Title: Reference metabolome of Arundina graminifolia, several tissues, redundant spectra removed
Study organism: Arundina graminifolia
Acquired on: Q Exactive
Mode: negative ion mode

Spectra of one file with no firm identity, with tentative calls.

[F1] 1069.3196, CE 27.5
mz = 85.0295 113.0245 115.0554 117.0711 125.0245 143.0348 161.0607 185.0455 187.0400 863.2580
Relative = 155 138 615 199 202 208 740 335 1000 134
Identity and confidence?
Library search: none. No formula scored well. By mass alone: 125.0245 C6H5O3-, 117.0711 C9H9-, 115.0554 C9H7-, 113.0245 C5H5O3-, 85.0295 C4H5O2-.

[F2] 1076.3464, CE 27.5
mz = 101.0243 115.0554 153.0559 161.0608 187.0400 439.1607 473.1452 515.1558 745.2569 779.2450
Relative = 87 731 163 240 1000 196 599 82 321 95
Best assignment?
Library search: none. No formula scored well. By mass alone: 153.0559 C8H9O3-, 115.0554 C9H7-, 101.0243 C4H5O3-.

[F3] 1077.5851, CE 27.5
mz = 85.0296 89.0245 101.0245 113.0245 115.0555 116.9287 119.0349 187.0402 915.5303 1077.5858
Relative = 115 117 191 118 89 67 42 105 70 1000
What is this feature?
Ion formula probably C53H89O22-.
Peak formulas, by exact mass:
  85.0296 C4H5O2-
  89.0245 C3H5O3-
  101.0245 C4H5O3-
  113.0245 C5H5O3-
  115.0555 C9H7-
  119.0349 C4H7O4-
  187.0402 C11H7O3-
  1077.5858 precursor

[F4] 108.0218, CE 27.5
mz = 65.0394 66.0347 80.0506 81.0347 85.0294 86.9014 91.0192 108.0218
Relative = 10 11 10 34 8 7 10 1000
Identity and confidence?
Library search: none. No formula scored well.

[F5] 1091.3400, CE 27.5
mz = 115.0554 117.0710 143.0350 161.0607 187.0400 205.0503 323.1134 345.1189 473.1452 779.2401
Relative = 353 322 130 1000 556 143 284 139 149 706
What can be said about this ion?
C54H59O24-; most likely C54H60O24 as [M-H]-. No structure assigned.
Peak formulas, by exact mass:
  115.0554 C9H7-
  117.0710 C9H9-
  143.0350 C6H7O4-
  161.0607 C10H9O2-
  187.0400 C11H7O3-
  205.0503 C11H9O4-
  323.1134 C16H19O7-
  345.1189 C15H21O9-
  473.1452 C24H25O10-
  779.2401 C36H43O19-

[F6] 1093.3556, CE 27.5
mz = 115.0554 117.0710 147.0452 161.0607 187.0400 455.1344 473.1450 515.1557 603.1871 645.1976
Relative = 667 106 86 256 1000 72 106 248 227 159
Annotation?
Ion formula probably C54H61O24-.
Peak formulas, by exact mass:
  115.0554 C9H7-
  117.0710 C9H9-
  147.0452 C9H7O2-
  161.0607 C10H9O2-
  187.0400 C11H7O3-
  515.1557 C26H27O11-
  603.1871 C33H31O11-
  645.1976 C35H33O12-

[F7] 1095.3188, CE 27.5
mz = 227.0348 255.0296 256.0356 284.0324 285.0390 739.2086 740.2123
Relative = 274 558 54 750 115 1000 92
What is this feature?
Ion formula probably C49H59O28-.
Peak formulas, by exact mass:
  227.0348 C13H7O4-
  284.0324 C15H8O6-•

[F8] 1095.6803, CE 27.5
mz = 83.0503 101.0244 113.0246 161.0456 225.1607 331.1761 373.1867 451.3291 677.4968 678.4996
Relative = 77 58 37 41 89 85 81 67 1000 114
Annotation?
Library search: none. No formula scored well. By mass alone: 101.0244 C4H5O3-, 83.0503 C5H7O-.

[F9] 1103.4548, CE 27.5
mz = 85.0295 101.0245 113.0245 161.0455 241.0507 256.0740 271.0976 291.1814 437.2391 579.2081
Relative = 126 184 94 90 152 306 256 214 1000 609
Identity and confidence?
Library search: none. No formula scored well. By mass alone: 113.0245 C5H5O3-, 101.0245 C4H5O3-, 85.0295 C4H5O2-.

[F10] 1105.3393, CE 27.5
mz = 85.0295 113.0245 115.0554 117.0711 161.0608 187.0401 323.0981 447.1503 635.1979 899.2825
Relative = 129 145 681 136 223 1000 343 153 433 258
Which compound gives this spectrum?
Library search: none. No formula scored well. By mass alone: 117.0711 C9H9-, 115.0554 C9H7-, 113.0245 C5H5O3-, 85.0295 C4H5O2-.

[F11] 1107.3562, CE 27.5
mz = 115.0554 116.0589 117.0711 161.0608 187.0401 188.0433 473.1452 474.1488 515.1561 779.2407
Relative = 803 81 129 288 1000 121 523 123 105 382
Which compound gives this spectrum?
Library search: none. No formula scored well. By mass alone: 117.0711 C9H9-, 115.0554 C9H7-.

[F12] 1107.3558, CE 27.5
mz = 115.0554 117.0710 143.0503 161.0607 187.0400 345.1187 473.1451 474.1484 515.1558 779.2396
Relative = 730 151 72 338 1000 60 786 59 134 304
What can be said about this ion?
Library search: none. No formula scored well. By mass alone: 117.0710 C9H9-, 115.0554 C9H7-.

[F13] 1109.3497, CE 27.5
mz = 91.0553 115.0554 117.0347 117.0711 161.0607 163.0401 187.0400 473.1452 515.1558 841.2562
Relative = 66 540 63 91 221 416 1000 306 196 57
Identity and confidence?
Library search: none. No formula scored well. By mass alone: 117.0711 C9H9-, 115.0554 C9H7-, 91.0553 C7H7-.

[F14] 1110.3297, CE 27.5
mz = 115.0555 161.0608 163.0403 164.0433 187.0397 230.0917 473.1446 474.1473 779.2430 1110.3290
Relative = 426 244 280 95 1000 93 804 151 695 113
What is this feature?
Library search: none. No formula scored well. By mass alone: 115.0555 C9H7-.

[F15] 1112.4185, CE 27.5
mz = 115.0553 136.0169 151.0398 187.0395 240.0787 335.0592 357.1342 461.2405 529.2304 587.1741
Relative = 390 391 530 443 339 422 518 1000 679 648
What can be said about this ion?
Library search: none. No formula scored well. By mass alone: 115.0553 C9H7-.

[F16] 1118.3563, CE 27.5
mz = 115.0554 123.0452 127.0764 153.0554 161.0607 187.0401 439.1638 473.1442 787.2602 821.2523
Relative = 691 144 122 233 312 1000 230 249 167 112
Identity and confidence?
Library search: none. No formula scored well. By mass alone: 127.0764 C7H11O2-, 123.0452 C7H7O2-, 115.0554 C9H7-.

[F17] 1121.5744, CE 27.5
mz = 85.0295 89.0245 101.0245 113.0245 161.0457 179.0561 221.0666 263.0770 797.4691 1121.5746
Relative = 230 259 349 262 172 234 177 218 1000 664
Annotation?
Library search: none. No formula scored well. Mass differences fit C12H20O10 to 797.4691. By mass alone: 161.0457 C6H9O5-, 113.0245 C5H5O3-, 101.0245 C4H5O3-, 89.0245 C3H5O3-, 85.0295 C4H5O2-. Commonly read as 161.0457 (hexose fragment), 113.0245 (hexuronic acid or hexose fragment), 89.0245 (lactate), though other structures fit.

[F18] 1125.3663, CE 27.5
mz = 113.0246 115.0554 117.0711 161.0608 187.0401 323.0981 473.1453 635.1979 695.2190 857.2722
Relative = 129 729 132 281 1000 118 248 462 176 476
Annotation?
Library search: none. No formula scored well. By mass alone: 117.0711 C9H9-, 115.0554 C9H7-, 113.0246 C5H5O3-.

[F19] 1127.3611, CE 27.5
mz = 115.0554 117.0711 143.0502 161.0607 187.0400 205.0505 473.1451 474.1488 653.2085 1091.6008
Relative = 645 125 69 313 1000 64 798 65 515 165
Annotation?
Ion formula probably C54H63O26-.
Peak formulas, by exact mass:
  115.0554 C9H7-
  117.0711 C9H9-
  143.0502 C10H7O-
  161.0607 C10H9O2-
  187.0400 C11H7O3-
  205.0505 C11H9O4-
  473.1451 C24H25O10-
  653.2085 C30H37O16-

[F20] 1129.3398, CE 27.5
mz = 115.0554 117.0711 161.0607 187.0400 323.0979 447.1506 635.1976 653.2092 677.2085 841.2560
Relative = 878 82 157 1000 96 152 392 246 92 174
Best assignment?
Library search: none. No formula scored well. By mass alone: 117.0711 C9H9-, 115.0554 C9H7-.

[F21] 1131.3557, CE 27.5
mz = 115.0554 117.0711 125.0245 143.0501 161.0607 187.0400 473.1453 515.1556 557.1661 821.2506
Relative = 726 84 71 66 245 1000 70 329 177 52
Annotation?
Ion formula probably C53H63O27-.
Peak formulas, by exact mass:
  115.0554 C9H7-
  117.0711 C9H9-
  125.0245 C6H5O3-
  143.0501 C10H7O-
  161.0607 C10H9O2-
  187.0400 C11H7O3-
  473.1453 C24H25O10-
  515.1556 C26H27O11-
  821.2506 C38H45O20-

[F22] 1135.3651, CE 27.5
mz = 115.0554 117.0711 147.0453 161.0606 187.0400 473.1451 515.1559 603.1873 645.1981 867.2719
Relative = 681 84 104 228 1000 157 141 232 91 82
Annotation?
[M-H]- of C56H64O25; a weak lead is CC(=O)OCC1OC(OC(CC(=O)OCc2ccc(OC3OC(CO)C(O)C(O)C3O)cc2)(Cc2ccccc2)C(=O)OCc2ccc(OC3OC(CO)C(O)C(OC(=O)C=Cc4ccccc4)C3O)cc2)C(OC(C)=O)C(O)C1O or something close to it. Likely class: Organooxygen compounds.
Peak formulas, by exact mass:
  115.0554 C9H7-
  117.0711 C9H9-
  147.0453 C9H7O2-
  161.0606 C10H9O2-
  187.0400 C11H7O3-
  473.1451 C24H25O10-
  515.1559 C26H27O11-
  645.1981 C35H33O12-
  867.2719 C43H47O19-

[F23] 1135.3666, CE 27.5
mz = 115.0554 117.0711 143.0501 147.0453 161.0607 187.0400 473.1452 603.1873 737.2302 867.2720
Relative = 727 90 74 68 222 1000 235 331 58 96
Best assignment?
[M-H]- of C56H64O25; a weak lead is CC(=O)OCC1OC(OC(CC(=O)OCc2ccc(OC3OC(CO)C(O)C(O)C3O)cc2)(Cc2ccccc2)C(=O)OCc2ccc(OC3OC(CO)C(O)C(OC(=O)C=Cc4ccccc4)C3O)cc2)C(OC(C)=O)C(O)C1O or something close to it. Likely class: Organooxygen compounds.
Peak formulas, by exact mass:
  115.0554 C9H7-
  117.0711 C9H9-
  143.0501 C10H7O-
  147.0453 C9H7O2-
  161.0607 C10H9O2-
  187.0400 C11H7O3-
  473.1452 C24H25O10-
  737.2302 C34H41O18-
  867.2720 C43H47O19-

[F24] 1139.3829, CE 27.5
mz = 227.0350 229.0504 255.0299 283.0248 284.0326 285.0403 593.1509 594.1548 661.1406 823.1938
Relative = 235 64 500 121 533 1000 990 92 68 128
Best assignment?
Ion formula probably C52H67O28-.
Peak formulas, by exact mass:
  227.0350 C13H7O4-
  229.0504 C13H9O4-
  284.0326 C15H8O6-•
  285.0403 C15H9O6-
  823.1938 C36H39O22-

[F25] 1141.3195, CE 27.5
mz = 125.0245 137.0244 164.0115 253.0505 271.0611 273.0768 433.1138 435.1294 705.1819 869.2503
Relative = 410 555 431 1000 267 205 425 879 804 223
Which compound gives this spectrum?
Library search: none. No formula scored well. By mass alone: 137.0244 C7H5O3-, 125.0245 C6H5O3-. Commonly read as 137.0244 (hydroxybenzoate), though other structures fit.

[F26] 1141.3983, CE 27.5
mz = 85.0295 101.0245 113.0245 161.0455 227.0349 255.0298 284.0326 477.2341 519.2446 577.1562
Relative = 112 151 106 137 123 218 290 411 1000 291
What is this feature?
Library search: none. No formula scored well. By mass alone: 113.0245 C5H5O3-, 101.0245 C4H5O3-, 85.0295 C4H5O2-.

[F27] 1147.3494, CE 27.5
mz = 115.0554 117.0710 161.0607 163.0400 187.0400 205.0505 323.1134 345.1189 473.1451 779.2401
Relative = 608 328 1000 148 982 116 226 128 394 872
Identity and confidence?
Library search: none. No formula scored well. By mass alone: 117.0710 C9H9-, 115.0554 C9H7-.

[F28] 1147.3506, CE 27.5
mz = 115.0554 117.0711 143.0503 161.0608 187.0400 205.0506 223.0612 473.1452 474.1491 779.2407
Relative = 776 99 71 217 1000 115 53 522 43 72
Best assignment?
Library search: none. No formula scored well. By mass alone: 143.0503 C10H7O-, 117.0711 C9H9-, 115.0554 C9H7-.

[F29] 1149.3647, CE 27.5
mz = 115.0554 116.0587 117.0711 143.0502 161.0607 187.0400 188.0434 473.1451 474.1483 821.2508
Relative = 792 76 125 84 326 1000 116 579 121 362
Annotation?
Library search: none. No formula scored well. By mass alone: 143.0502 C10H7O-, 117.0711 C9H9-, 115.0554 C9H7-.

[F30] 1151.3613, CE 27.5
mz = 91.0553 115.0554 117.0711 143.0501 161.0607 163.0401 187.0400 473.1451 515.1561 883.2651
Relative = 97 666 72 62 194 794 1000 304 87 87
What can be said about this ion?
C56H63O26-; most likely C56H64O26 as [M-H]-. No structure assigned.
Peak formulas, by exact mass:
  91.0553 C7H7-
  115.0554 C9H7-
  117.0711 C9H9-
  143.0501 C10H7O-
  161.0607 C10H9O2-
  163.0401 C9H7O3-
  187.0400 C11H7O3-
  473.1451 C24H25O10-
  515.1561 C26H27O11-
